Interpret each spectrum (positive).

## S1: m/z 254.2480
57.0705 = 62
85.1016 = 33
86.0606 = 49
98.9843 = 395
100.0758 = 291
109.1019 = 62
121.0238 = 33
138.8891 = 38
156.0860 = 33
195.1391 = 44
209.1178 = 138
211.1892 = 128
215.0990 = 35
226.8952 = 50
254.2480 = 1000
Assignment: Ion formula probably C16H32NO+. This scan alone may not settle the call. Retention time: 5.2 min.

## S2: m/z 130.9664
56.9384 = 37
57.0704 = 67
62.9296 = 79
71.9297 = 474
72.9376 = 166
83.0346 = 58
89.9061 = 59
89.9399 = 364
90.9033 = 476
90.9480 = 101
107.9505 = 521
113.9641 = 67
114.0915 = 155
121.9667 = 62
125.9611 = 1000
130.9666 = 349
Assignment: Likely inorganic or metal-containing ion. (p = 0.80). Retention time: 5.2 min.

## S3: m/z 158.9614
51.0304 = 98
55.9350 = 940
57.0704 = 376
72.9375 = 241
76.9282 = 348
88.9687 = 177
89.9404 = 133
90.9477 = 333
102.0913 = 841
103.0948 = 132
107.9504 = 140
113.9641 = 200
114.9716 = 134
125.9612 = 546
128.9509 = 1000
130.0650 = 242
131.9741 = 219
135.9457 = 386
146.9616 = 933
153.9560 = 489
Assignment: Likely inorganic or metal-containing ion. (p = 0.80). Retention time: 5.3 min.

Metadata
MS platform: Q Exactive
Run type: standard
Treatment: iron added
Dataset: Cheese culture extracts 20190516
